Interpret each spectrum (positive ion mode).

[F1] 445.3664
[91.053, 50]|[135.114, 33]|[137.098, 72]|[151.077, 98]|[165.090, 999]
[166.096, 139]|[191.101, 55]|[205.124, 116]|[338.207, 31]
Best ion formula, uncertain: C29H49O3+. Class: Prenol lipids. A better scan would help confirm this. Retention 569 s.
Peak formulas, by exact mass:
- 165.090 = C10H13O2+

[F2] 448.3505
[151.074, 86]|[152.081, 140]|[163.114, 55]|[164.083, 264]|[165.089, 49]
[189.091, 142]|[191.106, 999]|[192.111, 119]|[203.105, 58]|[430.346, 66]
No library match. Candidate ion formulas, none certain: C26H46N3O3+ 0.31. Retention 598 s.

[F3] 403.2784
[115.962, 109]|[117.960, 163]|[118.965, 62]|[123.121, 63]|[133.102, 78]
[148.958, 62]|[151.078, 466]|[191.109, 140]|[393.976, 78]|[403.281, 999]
Ion formula C23H40NaO4+; adduct and structure open. Another ion of the same compound would help confirm this. Retention 610 s.

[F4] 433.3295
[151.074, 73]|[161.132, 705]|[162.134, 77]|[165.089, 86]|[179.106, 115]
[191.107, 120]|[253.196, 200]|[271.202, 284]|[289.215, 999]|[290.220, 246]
[M+H]+ of C27H44O4; probably Chlorogenin, CC1CCC2(OC1)OC1CC3C4CC(O)C5CC(O)CCC5(C)C4CCC3(C)C1C2C or a near isomer. Class: Prenol lipids. Retention 551 s.
Peak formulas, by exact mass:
- 161.132 = C12H17+
- 179.106 = C11H15O2+
- 191.107 = C12H15O2+
- 289.215 = C19H29O2+
Structure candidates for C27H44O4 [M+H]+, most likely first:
- Gitogenin, CC1CCC2(OC1)OC1CC3C4CCC5CC(O)C(O)CC5(C)C4CCC3(C)C1C2C, p=0.30
- 5beta-spirostan-1beta,3alpha-diol, CC1CCC2(OC1)OC1CC3C4CCC5CC(O)CC(O)C5(C)C4CCC3(C)C1C2C, p=0.09
- Digalogenin, CC1CCC2(OC1)OC1C(O)C3C4CCC5CC(O)CCC5(C)C4CCC3(C)C1C2C, p=0.08
- CC1CCC2(OC1)OC1CC3C4CCC5C(O)C(O)CCC5(C)C4CCC3(C)C1C2C, p=0.07
- Chlorogenin, CC1CCC2(OC1)OC1CC3C4CC(O)C5CC(O)CCC5(C)C4CCC3(C)C1C2C, p=0.06
- none of these, p=0.40

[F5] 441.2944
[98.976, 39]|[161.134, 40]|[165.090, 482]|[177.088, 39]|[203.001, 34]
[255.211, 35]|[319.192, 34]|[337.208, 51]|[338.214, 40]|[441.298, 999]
C26H42NaO4+; most likely C26H42O4 as [M+Na]+. No structure assigned. Class: Prenol lipids. Retention 584 s.
Peak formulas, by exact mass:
- 165.090 = C10H13O2+
- 177.088 = C9H14NaO2+
- 255.211 = C19H27+
- 441.298 = C26H42NaO4+ (precursor)
Structure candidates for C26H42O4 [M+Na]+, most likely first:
- 11'-Carboxy-alpha-chromanol, Cc1c(C)c2c(c(C)c1O)CCC(C)(CCCC(C)CCCC(C)CCC(=O)O)O2, p=0.44
- none of these, p=0.56

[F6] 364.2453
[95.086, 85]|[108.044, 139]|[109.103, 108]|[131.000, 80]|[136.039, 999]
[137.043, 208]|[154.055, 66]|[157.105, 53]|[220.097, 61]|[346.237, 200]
C21H34NO4+; most likely C21H33NO4 as [M+H]+. No structure assigned. A better scan would help confirm this. Retention 594 s.
Peak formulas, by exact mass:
- 95.086 = C7H11+
- 108.044 = C6H6NO+
- 136.039 = C7H6NO2+
- 220.097 = C12H14NO3+
- 346.237 = C21H32NO3+

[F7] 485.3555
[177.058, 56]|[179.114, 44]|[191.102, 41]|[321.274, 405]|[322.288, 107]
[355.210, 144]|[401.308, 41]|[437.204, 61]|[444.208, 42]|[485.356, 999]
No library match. Candidate ion formulas, none certain: C26H49N2O6+ 0.50. If C26H49N2O6+: assigned ions: 355.210 C19H31O6+, 321.274 C16H37N2O4+, 191.102 C7H15N2O4+. Retention 568 s.

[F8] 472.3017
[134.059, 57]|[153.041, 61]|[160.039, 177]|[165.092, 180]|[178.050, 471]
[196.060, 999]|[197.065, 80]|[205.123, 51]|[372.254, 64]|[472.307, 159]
Best ion formula, uncertain: C28H42NO5+. A better scan would help confirm this. Retention 551 s.
Peak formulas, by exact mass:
- 134.059 = C8H8NO+
- 160.039 = C9H6NO2+
- 165.092 = C10H13O2+
- 178.050 = C9H8NO3+
- 196.060 = C9H10NO4+
- 205.123 = C13H17O2+
- 372.254 = C23H34NO3+
- 472.307 = C28H42NO5+ (precursor)

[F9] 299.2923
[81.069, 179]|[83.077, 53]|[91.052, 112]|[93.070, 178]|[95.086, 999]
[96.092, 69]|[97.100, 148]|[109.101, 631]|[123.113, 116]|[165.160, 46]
Best ion formula, uncertain: C19H39O2+. Another ion of the same compound would help confirm this. Retention 595 s.
Peak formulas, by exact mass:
- 81.069 = C6H9+
- 93.070 = C7H9+
- 95.086 = C7H11+
- 97.100 = C7H13+
- 109.101 = C8H13+

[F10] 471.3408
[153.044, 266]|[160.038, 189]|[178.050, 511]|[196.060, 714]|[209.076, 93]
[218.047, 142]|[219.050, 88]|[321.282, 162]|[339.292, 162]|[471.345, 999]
Best ion formula, uncertain: C28H48NaO4+. A better scan would help confirm this. Some main peaks are unassigned, so the spectrum may be mixed. Retention 556 s.

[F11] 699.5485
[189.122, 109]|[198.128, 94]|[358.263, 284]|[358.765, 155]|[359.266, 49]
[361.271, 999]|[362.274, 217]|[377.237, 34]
Best ion formula, uncertain: C42H76NaO6+. Retention 580 s.
Peak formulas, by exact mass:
- 361.271 = C21H38NaO3+

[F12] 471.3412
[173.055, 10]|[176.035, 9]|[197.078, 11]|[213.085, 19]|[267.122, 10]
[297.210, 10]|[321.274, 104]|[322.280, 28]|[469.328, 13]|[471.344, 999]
Best ion formula, uncertain: C30H47O4+. A better scan would help confirm this. Retention 595 s.

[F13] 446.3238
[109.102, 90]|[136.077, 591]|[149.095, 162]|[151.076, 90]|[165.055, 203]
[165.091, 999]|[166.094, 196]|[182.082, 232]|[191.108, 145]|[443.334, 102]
Ion formula C27H44NO4+; adduct and structure open. Class: Carboxylic acids and derivatives. A better scan would help confirm this. Retention 606 s.
Peak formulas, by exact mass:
- 109.102 = C8H13+
- 149.095 = C10H13O+
- 165.055 = C9H9O3+
- 165.091 = C10H13O2+
- 182.082 = C9H12NO3+

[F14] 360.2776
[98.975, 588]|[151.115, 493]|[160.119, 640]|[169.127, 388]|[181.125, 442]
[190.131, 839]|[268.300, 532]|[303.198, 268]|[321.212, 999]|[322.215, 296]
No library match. Formula: undetermined. Retention 560 s.

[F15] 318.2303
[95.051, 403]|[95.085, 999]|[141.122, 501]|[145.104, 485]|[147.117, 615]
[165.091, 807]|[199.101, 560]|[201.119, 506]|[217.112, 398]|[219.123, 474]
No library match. Formula: undetermined. Low-mass fragments fit 95.085 C7H11+. Retention 565 s.

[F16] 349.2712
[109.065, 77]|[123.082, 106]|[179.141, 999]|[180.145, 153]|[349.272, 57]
Best ion formula, uncertain: C22H37O3+. This spectrum alone may not be enough to confirm it. Retention 546 s.

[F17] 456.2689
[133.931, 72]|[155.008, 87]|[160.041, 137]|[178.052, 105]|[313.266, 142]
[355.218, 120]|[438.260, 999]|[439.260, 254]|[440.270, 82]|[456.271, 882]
Best ion formula, uncertain: C25H39NNaO5+. A better scan would help confirm this. Retention 567 s.
Peak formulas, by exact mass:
- 438.260 = C25H37NNaO4+
- 456.271 = C25H39NNaO5+ (precursor)

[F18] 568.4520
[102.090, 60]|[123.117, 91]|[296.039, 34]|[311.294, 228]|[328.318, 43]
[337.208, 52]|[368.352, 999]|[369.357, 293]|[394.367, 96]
C33H62NO6+; most likely C33H61NO6 as [M+H]+. No structure assigned. A better scan would help confirm this. Retention 586 s.
Peak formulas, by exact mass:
- 123.117 = C9H15+
- 311.294 = C20H39O2+
- 368.352 = C23H46NO2+
- 394.367 = C25H48NO2+
Structure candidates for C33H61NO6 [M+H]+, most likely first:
- CCCCCCCCCCCCCCCCCC(=O)OCCN1C(C)(C)CC(OC(=O)CCC(=O)O)CC1(C)C (in silico), p=0.18
- none of these, p=0.82

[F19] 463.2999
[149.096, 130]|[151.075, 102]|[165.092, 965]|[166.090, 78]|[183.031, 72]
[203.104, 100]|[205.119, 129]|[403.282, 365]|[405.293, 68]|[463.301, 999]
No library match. Formula: undetermined. Neutral losses: C2H4O2 to 403.282. Low-mass fragments fit 149.096 C10H13O+. Retention 600 s.

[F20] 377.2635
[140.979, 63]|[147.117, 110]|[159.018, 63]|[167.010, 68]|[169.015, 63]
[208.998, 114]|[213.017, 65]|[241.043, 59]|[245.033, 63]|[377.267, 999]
Best ion formula, uncertain: C21H38NaO4+. A better scan would help confirm this. Retention 581 s.

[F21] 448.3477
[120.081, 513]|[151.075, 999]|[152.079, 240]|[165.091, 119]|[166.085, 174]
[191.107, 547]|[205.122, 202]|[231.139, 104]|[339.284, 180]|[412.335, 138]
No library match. Formula: undetermined. Low-mass fragments fit 165.091 C10H13O2+, 120.081 C8H10N+. Possible markers: 120.081 (phenylalanine immonium). Retention 554 s.

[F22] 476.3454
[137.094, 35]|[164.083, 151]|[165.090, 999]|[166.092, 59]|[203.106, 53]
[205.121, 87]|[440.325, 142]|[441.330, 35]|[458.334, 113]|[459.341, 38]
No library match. Candidate ion formulas, none certain: C27H46N3O4+ 0.71. The first would be C27H45N3O4 as [M+H]+. If C27H46N3O4+: peaks explained: 440.325 C27H42N3O2+, 205.121 C13H17O2+, 203.106 C13H15O2+, 165.090 C10H13O2+. Neutral losses: 2 H2O to 440.325. Retention 547 s.

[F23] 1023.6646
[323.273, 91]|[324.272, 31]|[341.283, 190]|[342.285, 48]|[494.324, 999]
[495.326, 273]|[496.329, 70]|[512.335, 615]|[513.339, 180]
Best ion formula, uncertain: C62H91N2O10+. Retention 544 s.
Peak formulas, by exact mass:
- 323.273 = C24H35+
- 341.283 = C24H37O+
- 494.324 = C31H44NO4+
- 512.335 = C31H46NO5+

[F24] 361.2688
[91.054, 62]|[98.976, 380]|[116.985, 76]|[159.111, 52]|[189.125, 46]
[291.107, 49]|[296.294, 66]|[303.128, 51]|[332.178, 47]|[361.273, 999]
Ion formula C21H38NaO3+; adduct and structure open. Another ion of the same compound would help confirm this. Retention 580 s.

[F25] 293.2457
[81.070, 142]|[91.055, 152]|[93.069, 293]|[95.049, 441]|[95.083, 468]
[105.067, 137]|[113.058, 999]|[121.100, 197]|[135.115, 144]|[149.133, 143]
Best ion formula, uncertain: C19H33O2+. This spectrum alone may not be enough to confirm it. Some main peaks are unassigned, so the spectrum may be mixed. Retention 584 s.

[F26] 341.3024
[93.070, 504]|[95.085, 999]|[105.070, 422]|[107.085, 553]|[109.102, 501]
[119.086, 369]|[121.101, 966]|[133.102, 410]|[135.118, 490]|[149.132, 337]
Ion formula C21H41O3+; adduct and structure open. A better scan would help confirm this. Retention 556 s.
Peak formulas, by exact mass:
- 93.070 = C7H9+
- 95.085 = C7H11+
- 105.070 = C8H9+
- 107.085 = C8H11+
- 109.102 = C8H13+
- 119.086 = C9H11+
- 121.101 = C9H13+
- 133.102 = C10H13+
- 135.118 = C10H15+
- 149.132 = C11H17+

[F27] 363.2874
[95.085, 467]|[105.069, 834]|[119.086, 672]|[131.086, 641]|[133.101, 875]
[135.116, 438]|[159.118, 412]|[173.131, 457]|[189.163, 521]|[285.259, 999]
Ion formula C23H39O3+; adduct and structure open. Retention 608 s.
Peak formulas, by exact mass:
- 95.085 = C7H11+
- 105.069 = C8H9+
- 119.086 = C9H11+
- 131.086 = C10H11+
- 133.101 = C10H13+
- 135.116 = C10H15+
- 189.163 = C14H21+

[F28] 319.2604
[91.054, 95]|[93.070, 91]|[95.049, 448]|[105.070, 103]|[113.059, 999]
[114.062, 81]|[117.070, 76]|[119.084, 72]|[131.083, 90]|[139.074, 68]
Ion formula C21H35O2+; adduct and structure open. A better scan would help confirm this. Retention 548 s.
Peak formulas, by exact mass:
- 91.054 = C7H7+
- 93.070 = C7H9+
- 95.049 = C6H7O+
- 105.070 = C8H9+
- 113.059 = C6H9O2+
- 117.070 = C9H9+

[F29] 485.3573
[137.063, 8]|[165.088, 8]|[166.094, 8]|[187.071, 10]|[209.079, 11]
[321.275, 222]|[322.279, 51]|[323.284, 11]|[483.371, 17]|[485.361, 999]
C29H50NaO4+; most likely C29H50O4 as [M+Na]+. No structure assigned. Another ion of the same compound would help confirm this. Retention 593 s.
Peak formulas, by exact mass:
- 321.275 = C19H38NaO2+
- 485.361 = C29H50NaO4+ (precursor)

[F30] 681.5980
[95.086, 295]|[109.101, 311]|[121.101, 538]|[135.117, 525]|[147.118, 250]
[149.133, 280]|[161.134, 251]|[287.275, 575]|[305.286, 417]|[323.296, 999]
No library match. Formula: undetermined. Low-mass fragments fit 135.117 C10H15+, 121.101 C9H13+, 109.101 C8H13+, 95.086 C7H11+. Retention 558 s.

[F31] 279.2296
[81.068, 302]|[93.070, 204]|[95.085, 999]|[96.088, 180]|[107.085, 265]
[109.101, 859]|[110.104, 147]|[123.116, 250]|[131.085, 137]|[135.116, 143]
Probably FA 18:3, C18H30O2, as [M+H]+. Retention 600 s.
Peak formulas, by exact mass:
- 93.070 = C7H9+
- 95.085 = C7H11+
- 107.085 = C8H11+
- 109.101 = C8H13+
- 123.116 = C9H15+
- 131.085 = C10H11+
- 135.116 = C10H15+

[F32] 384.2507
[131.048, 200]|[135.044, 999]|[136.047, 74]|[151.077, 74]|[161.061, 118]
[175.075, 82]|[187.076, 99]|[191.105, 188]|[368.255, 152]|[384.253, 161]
Ion formula C24H34NO3+; adduct and structure open. Class: Benzodioxoles. A better scan would help confirm this. Retention 603 s.
Peak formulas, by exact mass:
- 131.048 = C9H7O+
- 135.044 = C8H7O2+
- 175.075 = C11H11O2+
- 187.076 = C12H11O2+
- 384.253 = C24H34NO3+ (precursor)

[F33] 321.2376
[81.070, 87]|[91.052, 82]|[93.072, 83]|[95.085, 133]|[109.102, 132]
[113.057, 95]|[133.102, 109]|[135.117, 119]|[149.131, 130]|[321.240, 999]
Best ion formula, uncertain: C18H34NaO3+. A better scan would help confirm this. Retention 563 s.
Peak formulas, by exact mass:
- 81.070 = C6H9+
- 95.085 = C7H11+
- 113.057 = C4H10NaO2+
- 133.102 = C10H13+
- 135.117 = C10H15+
- 149.131 = C11H17+
- 321.240 = C18H34NaO3+ (precursor)
Structure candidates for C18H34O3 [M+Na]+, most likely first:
- FA 18:1+1O, CCCCCCCCC1OC1CCCCCCCC(=O)O, p=0.07
- rosaprostol, CCCCCCC1CCC(O)C1CCCCCCC(=O)O, p=0.03
- none of these, p=0.90

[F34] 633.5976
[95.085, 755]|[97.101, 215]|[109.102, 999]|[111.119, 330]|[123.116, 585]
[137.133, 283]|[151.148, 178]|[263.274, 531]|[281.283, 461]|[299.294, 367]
Best ion formula, uncertain: C38H81O6+. Another ion of the same compound would help confirm this. Retention 596 s.
Peak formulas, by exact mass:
- 95.085 = C7H11+
- 97.101 = C7H13+
- 109.102 = C8H13+
- 123.116 = C9H15+
- 151.148 = C11H19+
- 263.274 = C19H35+
- 281.283 = C19H37O+
- 299.294 = C19H39O2+

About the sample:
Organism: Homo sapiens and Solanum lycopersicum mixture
MS platform: maXis
Preparation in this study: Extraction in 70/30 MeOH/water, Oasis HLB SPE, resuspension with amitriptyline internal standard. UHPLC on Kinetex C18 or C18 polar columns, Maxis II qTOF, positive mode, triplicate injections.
Serum percent: 0
Material: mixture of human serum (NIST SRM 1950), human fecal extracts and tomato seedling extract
Extract: 70/30 methanol/water, SPE Oasis HLB
Title: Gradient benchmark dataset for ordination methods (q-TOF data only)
